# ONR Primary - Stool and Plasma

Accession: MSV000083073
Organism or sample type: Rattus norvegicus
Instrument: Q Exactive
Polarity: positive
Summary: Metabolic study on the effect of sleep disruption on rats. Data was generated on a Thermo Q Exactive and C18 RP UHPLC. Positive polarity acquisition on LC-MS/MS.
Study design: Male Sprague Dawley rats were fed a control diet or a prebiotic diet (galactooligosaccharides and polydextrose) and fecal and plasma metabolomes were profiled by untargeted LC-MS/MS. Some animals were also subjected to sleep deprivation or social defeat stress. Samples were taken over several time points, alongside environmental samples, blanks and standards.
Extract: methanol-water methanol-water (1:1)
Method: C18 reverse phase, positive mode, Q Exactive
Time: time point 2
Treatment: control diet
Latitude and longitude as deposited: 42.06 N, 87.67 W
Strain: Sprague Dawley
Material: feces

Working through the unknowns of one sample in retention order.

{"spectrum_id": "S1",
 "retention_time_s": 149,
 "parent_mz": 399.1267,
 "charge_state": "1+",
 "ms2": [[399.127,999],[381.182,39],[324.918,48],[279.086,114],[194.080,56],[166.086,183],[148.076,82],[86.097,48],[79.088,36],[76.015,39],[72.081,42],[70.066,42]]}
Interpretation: Likely Riboflavin, Cc1cc2nc3c(=O)[nH]c(=O)nc-3n(CC(O)C(O)C(O)CO)c2cc1C (C17H20N4O6, [M+Na]+).
Peaks:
  m/z 399.127 precursor
  m/z 166.086 C9H12NO2+
  m/z 148.076 C9H10NO+
  m/z 86.097 C5H12N+
  m/z 76.015 C3H3NNa+
  m/z 72.081 C4H10N+
  m/z 70.066 C4H8N+
Possible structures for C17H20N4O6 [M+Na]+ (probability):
  Riboflavin, Cc1cc2nc3c(=O)[nH]c(=O)nc-3n(CC(O)C(O)C(O)CO)c2cc1C 0.82
  not listed 0.18

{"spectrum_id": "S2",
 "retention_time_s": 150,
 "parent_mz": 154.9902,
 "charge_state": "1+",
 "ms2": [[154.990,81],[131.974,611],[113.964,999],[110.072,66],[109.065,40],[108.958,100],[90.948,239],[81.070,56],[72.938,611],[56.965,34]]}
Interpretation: Likely inorganic or metal-containing ion.

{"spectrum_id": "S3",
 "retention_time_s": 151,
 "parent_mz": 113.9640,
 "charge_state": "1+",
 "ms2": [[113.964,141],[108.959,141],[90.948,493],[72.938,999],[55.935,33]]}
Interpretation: Probably not a sample metabolite as such: iron adduct ion, FeC2H4NO+.

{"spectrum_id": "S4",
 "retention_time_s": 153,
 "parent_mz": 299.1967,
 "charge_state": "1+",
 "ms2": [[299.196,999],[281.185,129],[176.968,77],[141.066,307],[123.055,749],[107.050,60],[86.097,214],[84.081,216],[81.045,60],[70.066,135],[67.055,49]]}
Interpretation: Best ion formula, uncertain: C15H27N2O4+.
Peaks:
  m/z 299.196 precursor
  m/z 281.185 C15H25N2O3+ (loss of H2O)
  m/z 141.066 C6H9N2O2+ (loss of C9H18O2)
  m/z 123.055 C6H7N2O+ (loss of C9H20O3)
  m/z 107.050 C7H7O+ (loss of C8H20N2O3)
  m/z 86.097 C5H12N+
  m/z 84.081 C5H10N+
  m/z 81.045 C4H5N2+
  m/z 70.066 C4H8N+
  m/z 67.055 C5H7+

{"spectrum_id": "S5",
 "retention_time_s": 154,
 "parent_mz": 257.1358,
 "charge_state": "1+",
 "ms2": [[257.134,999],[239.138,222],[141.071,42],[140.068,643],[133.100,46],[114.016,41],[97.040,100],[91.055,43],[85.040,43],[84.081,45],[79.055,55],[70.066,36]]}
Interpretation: Fragments with one fitting formula: 97.040 C4H5N2O+, 91.055 C7H7+, 84.081 C5H10N+, 79.055 C6H7+.

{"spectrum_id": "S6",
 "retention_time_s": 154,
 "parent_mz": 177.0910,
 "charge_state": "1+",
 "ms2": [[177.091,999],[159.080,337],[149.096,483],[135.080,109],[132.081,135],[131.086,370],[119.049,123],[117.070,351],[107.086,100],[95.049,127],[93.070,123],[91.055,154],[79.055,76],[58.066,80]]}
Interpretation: C11H13O2+; most likely C11H12O2 as [M+H]+. No structure assigned.
Peaks:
  m/z 177.091 precursor
  m/z 159.080 C11H11O+ (loss of H2O)
  m/z 149.096 C10H13O+ (loss of CO)
  m/z 135.080 C9H11O+ (loss of C2H2O)
  m/z 131.086 C10H11+ (loss of CH2O2)
  m/z 119.049 C8H7O+ (loss of C3H6O)
  m/z 117.070 C9H9+ (loss of C2H4O2)
  m/z 107.086 C8H11+ (loss of C3H2O2)
  m/z 95.049 C6H7O+ (loss of C5H6O)
  m/z 93.070 C7H9+ (loss of C4H4O2)
  m/z 91.055 C7H7+ (loss of C4H6O2)
  m/z 79.055 C6H7+ (loss of C5H6O2)
Possible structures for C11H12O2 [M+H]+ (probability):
  tetracyclo[6.3.0.02,6.05,9]undecane-3,11-dione, O=C1CC2C3CC(=O)C4C3CC2C14 0.06
  2,3a,5,6,7,7a-hexahydro-1H-cyclopenta[a]pentalene-3,4-dione, O=C1CCC2=C1C1C(=O)CCC1C2 0.04
  not listed 0.90

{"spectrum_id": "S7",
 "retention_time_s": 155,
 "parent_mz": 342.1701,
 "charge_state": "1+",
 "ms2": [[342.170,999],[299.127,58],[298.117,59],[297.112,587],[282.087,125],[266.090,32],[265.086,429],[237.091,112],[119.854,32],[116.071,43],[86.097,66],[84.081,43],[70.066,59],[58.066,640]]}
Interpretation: Composition C20H24NO4+; not identified further. Class: Aporphines.
Peaks:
  m/z 342.170 precursor
  m/z 299.127 C18H19O4+ (loss of C2H5N)
  m/z 297.112 C18H17O4+ (loss of C2H7N)
  m/z 265.086 C17H13O3+ (loss of C3H11NO)
  m/z 237.091 C16H13O2+ (loss of C4H11NO2)
  m/z 116.071 C5H10NO2+
  m/z 86.097 C5H12N+
  m/z 84.081 C5H10N+
  m/z 70.066 C4H8N+
  m/z 58.066 C3H8N+
Possible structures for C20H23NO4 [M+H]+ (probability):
  Magnoflorine, COc1cc2c3c(c1[O-])-c1c(ccc(OC)c1O)CC3[N+](C)(C)CC2 0.30
  not listed 0.70

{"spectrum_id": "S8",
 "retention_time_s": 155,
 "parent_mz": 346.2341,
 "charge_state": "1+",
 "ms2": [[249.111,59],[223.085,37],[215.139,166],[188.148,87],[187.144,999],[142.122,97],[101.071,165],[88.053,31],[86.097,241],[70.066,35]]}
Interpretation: Tentatively Thr-Leu-Ile, CCC(C)C(NC(=O)C(CC(C)C)NC(=O)C(N)C(C)O)C(=O)O or a related isomer (C16H31N3O5, [M+H]+). Class: Polypeptides.
Peaks:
  m/z 215.139 C10H19N2O3+ (loss of C6H13NO2)
  m/z 187.144 C9H19N2O2+ (loss of C7H13NO3)
  m/z 142.122 C8H16NO+
  m/z 101.071 C4H9N2O+
  m/z 86.097 C5H12N+
Possible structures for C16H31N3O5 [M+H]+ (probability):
  Thr-Ile-Ile, CCC(C)C(NC(=O)C(NC(=O)C(N)C(C)O)C(C)CC)C(=O)O 0.13
  Thr-Ile-Leu, CCC(C)C(NC(=O)C(N)C(C)O)C(=O)NC(CC(C)C)C(=O)O 0.07
  Thr-Leu-Ile, CCC(C)C(NC(=O)C(CC(C)C)NC(=O)C(N)C(C)O)C(=O)O 0.05
  not listed 0.75

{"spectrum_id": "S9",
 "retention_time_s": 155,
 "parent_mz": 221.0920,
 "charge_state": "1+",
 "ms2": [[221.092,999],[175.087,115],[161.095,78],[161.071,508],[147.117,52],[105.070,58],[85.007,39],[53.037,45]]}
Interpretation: C11H13N2O3+; most likely C11H12N2O3 as [M+H]+. No structure assigned.
Peaks:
  m/z 221.092 precursor
  m/z 175.087 C10H11N2O+ (loss of CH2O2)
  m/z 161.071 C9H9N2O+ (loss of C2H4O2)
  m/z 105.070 C8H9+ (loss of C3H4N2O3)

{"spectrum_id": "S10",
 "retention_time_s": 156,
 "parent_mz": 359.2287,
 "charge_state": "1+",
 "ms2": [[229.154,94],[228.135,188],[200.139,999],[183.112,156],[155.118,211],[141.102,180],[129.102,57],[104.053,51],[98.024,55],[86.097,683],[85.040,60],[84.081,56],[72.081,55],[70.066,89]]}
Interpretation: Tentatively Asn-Ile-Leu, CCC(C)C(NC(=O)C(N)CC(N)=O)C(=O)NC(CC(C)C)C(=O)O or a related isomer (C16H30N4O5, [M+H]+). Class: Polypeptides.
Peaks:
  m/z 229.154 C11H21N2O3+ (loss of C5H10N2O2)
  m/z 228.135 C10H18N3O3+ (loss of C6H13NO2)
  m/z 200.139 C9H18N3O2+ (loss of C7H13NO3)
  m/z 183.112 C9H15N2O2+ (loss of C7H16N2O3)
  m/z 155.118 C8H15N2O+
  m/z 141.102 C7H13N2O+
  m/z 129.102 C6H13N2O+
  m/z 98.024 C4H4NO2+
  m/z 86.097 C5H12N+
  m/z 85.040 C3H5N2O+
  m/z 84.081 C5H10N+
  m/z 72.081 C4H10N+
  m/z 70.066 C4H8N+

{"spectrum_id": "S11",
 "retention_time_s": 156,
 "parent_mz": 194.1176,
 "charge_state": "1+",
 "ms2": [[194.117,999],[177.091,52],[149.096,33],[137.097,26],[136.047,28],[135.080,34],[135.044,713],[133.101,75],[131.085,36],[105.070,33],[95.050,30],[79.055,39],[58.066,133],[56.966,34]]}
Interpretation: Tentatively (4-carboxyphenyl)methyl-trimethylazanium, C[N+](C)(C)Cc1ccc(C(=O)O)cc1 (C11H16NO2, [M]+).
Peaks:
  m/z 194.117 precursor
  m/z 177.091 C11H13O2+ (loss of NH3)
  m/z 149.096 C10H13O+ (loss of CH3NO)
  m/z 135.080 C9H11O+ (loss of C2H5NO)
  m/z 135.044 C8H7O2+ (loss of C3H9N)
  m/z 133.101 C10H13+ (loss of CH3NO2)
  m/z 131.085 C10H11+ (loss of CH5NO2)
  m/z 105.070 C8H9+ (loss of C3H7NO2)
  m/z 95.050 C6H7O+ (loss of C5H9NO)
  m/z 79.055 C6H7+ (loss of C5H9NO2)
  m/z 58.066 C3H8N+ (loss of C8H8O2)
Possible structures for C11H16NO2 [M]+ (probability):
  (4-carboxyphenyl)methyl-trimethylazanium, C[N+](C)(C)Cc1ccc(C(=O)O)cc1 0.54
  (3-carboxyphenyl)methyl-trimethylazanium, C[N+](C)(C)Cc1cccc(C(=O)O)c1 0.06
  not listed 0.40

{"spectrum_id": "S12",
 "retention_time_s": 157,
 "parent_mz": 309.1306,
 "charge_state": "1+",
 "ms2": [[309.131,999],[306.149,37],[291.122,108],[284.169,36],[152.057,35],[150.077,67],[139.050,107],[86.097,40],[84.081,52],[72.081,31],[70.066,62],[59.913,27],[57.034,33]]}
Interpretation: Neutral losses: H2O to 291.122. Fragments with one fitting formula: 150.077 C6H8N5+, 139.050 C6H7N2O2+, 86.097 C5H12N+, 84.081 C5H10N+, 72.081 C4H10N+. Often a marker: 86.097 (leucine or isoleucine immonium), 84.081 (lysine or pipecolate immonium); isomers are possible.

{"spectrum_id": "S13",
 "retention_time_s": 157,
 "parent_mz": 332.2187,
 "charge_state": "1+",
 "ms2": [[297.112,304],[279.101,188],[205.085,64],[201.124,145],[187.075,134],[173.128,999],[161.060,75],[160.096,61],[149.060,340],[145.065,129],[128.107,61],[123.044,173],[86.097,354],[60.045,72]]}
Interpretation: Tentatively Ser-Ile-Ile, CCC(C)C(NC(=O)C(NC(=O)C(N)CO)C(C)CC)C(=O)O or a related isomer (C15H29N3O5, [M+H]+). Class: Carboxylic acids and derivatives.
Peaks:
  m/z 201.124 C9H17N2O3+ (loss of C6H13NO2)
  m/z 173.128 C8H17N2O2+ (loss of C7H13NO3)
  m/z 161.060 C10H9O2+ (loss of C5H21N3O3)
  m/z 160.096 C7H14NO3+ (loss of C8H16N2O2)
  m/z 149.060 C9H9O2+ (loss of C6H21N3O3)
  m/z 145.065 C10H9O+ (loss of C5H21N3O4)
  m/z 128.107 C7H14NO+
  m/z 123.044 C7H7O2+
  m/z 86.097 C5H12N+
  m/z 60.045 C2H6NO+
Possible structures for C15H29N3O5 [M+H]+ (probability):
  Ser-Ile-Ile, CCC(C)C(NC(=O)C(NC(=O)C(N)CO)C(C)CC)C(=O)O 0.09
  Ser-Leu-Leu, CC(C)CC(NC(=O)C(CC(C)C)NC(=O)C(N)CO)C(=O)O 0.04
  Ser-Ile-Leu, CCC(C)C(NC(=O)C(N)CO)C(=O)NC(CC(C)C)C(=O)O 0.03
  not listed 0.84

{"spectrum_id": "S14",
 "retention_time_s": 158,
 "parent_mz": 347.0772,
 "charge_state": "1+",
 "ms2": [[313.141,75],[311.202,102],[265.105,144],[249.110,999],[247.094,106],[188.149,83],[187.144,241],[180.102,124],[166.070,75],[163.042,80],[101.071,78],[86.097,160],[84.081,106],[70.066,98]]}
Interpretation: Fragments with one fitting formula: 101.071 C4H9N2O+, 86.097 C5H12N+, 84.081 C5H10N+, 70.066 C4H8N+. Often a marker: 86.097 (leucine or isoleucine immonium); isomers are possible.

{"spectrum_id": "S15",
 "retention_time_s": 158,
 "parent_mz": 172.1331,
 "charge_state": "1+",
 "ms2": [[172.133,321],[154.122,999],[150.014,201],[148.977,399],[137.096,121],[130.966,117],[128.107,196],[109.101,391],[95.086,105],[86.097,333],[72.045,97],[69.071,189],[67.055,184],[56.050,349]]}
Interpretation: Tentatively gabapentin, NCC1(CC(=O)O)CCCCC1 (C9H17NO2, [M+H]+).
Peaks:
  m/z 172.133 precursor
  m/z 154.122 C9H16NO+ (loss of H2O)
  m/z 137.096 C9H13O+ (loss of H2O + NH3)
  m/z 128.107 C7H14NO+ (loss of C2H4O)
  m/z 109.101 C8H13+ (loss of CH5NO2)
  m/z 95.086 C7H11+ (loss of C2H7NO2)
  m/z 86.097 C5H12N+ (loss of C4H6O2)
  m/z 72.045 C3H6NO+ (loss of C6H12O)
  m/z 69.071 C5H9+ (loss of C4H9NO2)
  m/z 67.055 C5H7+ (loss of C4H11NO2)
  m/z 56.050 C3H6N+ (loss of C6H12O2)
Possible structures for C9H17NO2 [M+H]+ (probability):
  gabapentin, NCC1(CC(=O)O)CCCCC1 0.68
  not listed 0.32

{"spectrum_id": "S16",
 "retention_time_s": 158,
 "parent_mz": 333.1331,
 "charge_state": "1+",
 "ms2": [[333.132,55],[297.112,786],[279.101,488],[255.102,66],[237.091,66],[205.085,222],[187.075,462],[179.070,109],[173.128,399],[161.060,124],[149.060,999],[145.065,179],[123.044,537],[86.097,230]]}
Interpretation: Neutral losses: 2 H2O to 297.112, 3 H2O to 279.101, C6H10O4 to 187.075. Fragments with one fitting formula: 123.044 C7H7O2+, 86.097 C5H12N+. Often a marker: 86.097 (leucine or isoleucine immonium); isomers are possible.

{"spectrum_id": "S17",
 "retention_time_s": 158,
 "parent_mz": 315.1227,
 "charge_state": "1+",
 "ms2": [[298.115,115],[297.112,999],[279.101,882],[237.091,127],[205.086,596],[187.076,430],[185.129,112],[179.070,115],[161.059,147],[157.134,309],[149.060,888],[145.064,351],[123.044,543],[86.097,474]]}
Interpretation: Neutral losses: H2O to 297.112, 2 H2O to 279.101. Fragments with one fitting formula: 157.134 C8H17N2O+, 123.044 C7H7O2+, 86.097 C5H12N+. Often a marker: 86.097 (leucine or isoleucine immonium); isomers are possible.

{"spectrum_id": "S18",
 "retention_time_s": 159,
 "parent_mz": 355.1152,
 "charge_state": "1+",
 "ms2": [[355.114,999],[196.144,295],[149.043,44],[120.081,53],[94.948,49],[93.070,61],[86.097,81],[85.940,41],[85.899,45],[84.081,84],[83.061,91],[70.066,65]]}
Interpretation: Fragments with one fitting formula: 120.081 C8H10N+, 93.070 C7H9+, 86.097 C5H12N+, 84.081 C5H10N+, 83.061 C4H7N2+. Often a marker: 120.081 (phenylalanine immonium), 86.097 (leucine or isoleucine immonium), 84.081 (lysine or pipecolate immonium); isomers are possible.

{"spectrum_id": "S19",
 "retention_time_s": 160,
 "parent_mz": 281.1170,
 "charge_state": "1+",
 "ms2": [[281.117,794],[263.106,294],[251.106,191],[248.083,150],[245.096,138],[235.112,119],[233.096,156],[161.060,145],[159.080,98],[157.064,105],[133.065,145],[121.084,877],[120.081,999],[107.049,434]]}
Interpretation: Neutral losses: H2O to 263.106, CH2O to 251.106, 2 H2O to 245.096, CH2O2 to 235.112. Fragments with one fitting formula: 120.081 C8H10N+, 107.049 C7H7O+. Often a marker: 120.081 (phenylalanine immonium); isomers are possible.

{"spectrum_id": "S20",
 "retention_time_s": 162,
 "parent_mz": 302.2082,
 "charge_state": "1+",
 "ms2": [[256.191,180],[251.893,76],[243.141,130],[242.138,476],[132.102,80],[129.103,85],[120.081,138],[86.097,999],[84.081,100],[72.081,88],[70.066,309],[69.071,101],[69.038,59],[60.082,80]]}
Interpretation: C14H28N3O4+; most likely C14H27N3O4 as [M+H]+. No structure assigned. This scan alone may not settle the call.
Peaks:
  m/z 132.102 C6H14NO2+ (loss of C8H14N2O2)
  m/z 129.103 C6H13N2O+ (loss of C8H15NO3)
  m/z 120.081 C8H10N+ (loss of C6H18N2O4)
  m/z 86.097 C5H12N+
  m/z 84.081 C5H10N+
  m/z 72.081 C4H10N+
  m/z 70.066 C4H8N+
  m/z 69.071 C5H9+
  m/z 60.082 C3H10N+

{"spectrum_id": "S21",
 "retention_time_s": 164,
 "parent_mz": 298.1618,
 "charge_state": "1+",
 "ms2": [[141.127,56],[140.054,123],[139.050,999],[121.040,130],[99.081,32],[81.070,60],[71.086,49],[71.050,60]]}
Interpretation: Composition C13H25NNaO5+; not identified further. Another ion of the same compound would help confirm this. Some main peaks are unassigned, so the spectrum may be mixed.

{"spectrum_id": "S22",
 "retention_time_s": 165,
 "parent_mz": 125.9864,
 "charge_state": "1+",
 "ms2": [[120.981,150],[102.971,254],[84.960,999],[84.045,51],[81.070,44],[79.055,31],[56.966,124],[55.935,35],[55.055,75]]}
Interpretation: Probably not a sample metabolite as such: calcium adduct ion, CaC3H4NO2+.

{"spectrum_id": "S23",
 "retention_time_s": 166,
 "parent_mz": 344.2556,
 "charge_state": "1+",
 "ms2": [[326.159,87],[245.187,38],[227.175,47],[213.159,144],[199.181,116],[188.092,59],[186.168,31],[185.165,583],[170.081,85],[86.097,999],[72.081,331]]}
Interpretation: Tentatively Val-Leu-Ile, CCC(C)C(NC(=O)C(CC(C)C)NC(=O)C(N)C(C)C)C(=O)O or a related isomer (C17H33N3O4, [M+H]+). Class: Polypeptides.
Peaks:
  m/z 227.175 C12H23N2O2+ (loss of C5H11NO2)
  m/z 213.159 C11H21N2O2+ (loss of C6H13NO2)
  m/z 199.181 C11H23N2O+ (loss of C6H11NO3)
  m/z 188.092 C8H14NO4+ (loss of C9H20N2)
  m/z 185.165 C10H21N2O+ (loss of C7H13NO3)
  m/z 170.081 C8H12NO3+ (loss of C9H22N2O)
  m/z 86.097 C5H12N+
  m/z 72.081 C4H10N+
Possible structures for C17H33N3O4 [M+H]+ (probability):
  Val-Ile-Ile, CCC(C)C(NC(=O)C(NC(=O)C(N)C(C)C)C(C)CC)C(=O)O 0.06
  Val-Ile-Leu, CCC(C)C(NC(=O)C(N)C(C)C)C(=O)NC(CC(C)C)C(=O)O 0.04
  Val-Leu-Ile, CCC(C)C(NC(=O)C(CC(C)C)NC(=O)C(N)C(C)C)C(=O)O 0.03
  not listed 0.87

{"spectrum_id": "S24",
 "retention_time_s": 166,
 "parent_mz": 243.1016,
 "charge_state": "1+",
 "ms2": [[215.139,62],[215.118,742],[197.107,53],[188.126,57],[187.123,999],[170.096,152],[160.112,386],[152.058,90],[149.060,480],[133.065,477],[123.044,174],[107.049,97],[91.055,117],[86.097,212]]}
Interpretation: Fragments with one fitting formula: 170.096 C12H12N+, 123.044 C7H7O2+, 107.049 C7H7O+, 91.055 C7H7+, 86.097 C5H12N+. Often a marker: 86.097 (leucine or isoleucine immonium); isomers are possible.

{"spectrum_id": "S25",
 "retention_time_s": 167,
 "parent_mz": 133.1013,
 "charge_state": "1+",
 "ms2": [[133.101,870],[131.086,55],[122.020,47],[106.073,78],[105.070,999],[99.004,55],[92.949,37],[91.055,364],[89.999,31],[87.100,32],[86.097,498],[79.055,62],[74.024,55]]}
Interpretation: Neutral losses: C2H4 to 105.070, C3H6 to 91.055. Fragments with one fitting formula: 131.086 C10H11+, 105.070 C8H9+, 91.055 C7H7+, 79.055 C6H7+. Often a marker: 91.055 (benzyl or tropylium); isomers are possible.

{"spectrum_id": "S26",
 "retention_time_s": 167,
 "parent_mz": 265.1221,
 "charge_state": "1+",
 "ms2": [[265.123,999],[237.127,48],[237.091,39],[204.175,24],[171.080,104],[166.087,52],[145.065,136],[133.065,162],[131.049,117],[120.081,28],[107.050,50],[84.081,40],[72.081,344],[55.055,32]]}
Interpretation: Neutral losses: CO to 237.127, C2H4 to 237.091. Fragments with one fitting formula: 120.081 C8H10N+, 107.050 C7H7O+, 84.081 C5H10N+, 72.081 C4H10N+.

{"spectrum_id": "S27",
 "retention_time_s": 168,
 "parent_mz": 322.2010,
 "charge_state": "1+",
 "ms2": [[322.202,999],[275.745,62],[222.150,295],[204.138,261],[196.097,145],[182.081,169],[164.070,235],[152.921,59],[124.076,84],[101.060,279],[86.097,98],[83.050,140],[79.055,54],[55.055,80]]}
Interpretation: Composition C18H28NO4+; not identified further.
Peaks:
  m/z 322.202 precursor
  m/z 204.138 C13H18NO+ (loss of C5H10O3)
  m/z 196.097 C10H14NO3+ (loss of C8H14O)
  m/z 182.081 C9H12NO3+ (loss of C9H16O)
  m/z 164.070 C9H10NO2+ (loss of C9H18O2)
  m/z 124.076 C7H10NO+ (loss of C11H18O3)
  m/z 101.060 C5H9O2+
  m/z 86.097 C5H12N+
  m/z 83.050 C5H7O+
  m/z 79.055 C6H7+
  m/z 55.055 C4H7+

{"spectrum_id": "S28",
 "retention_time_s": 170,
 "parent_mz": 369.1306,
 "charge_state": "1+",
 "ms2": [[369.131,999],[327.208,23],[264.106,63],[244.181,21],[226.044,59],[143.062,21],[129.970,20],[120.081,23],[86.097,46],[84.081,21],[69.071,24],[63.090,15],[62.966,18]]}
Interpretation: Fragments with one fitting formula: 120.081 C8H10N+, 86.097 C5H12N+, 84.081 C5H10N+. Often a marker: 120.081 (phenylalanine immonium), 86.097 (leucine or isoleucine immonium), 84.081 (lysine or pipecolate immonium); isomers are possible.

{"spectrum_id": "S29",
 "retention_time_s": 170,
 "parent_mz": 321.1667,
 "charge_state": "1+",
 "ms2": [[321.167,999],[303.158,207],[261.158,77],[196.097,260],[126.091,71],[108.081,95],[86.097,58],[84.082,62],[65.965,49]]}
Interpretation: Fragments with one fitting formula: 126.091 C7H12NO+, 108.081 C7H10N+, 86.097 C5H12N+. Often a marker: 86.097 (leucine or isoleucine immonium); isomers are possible.
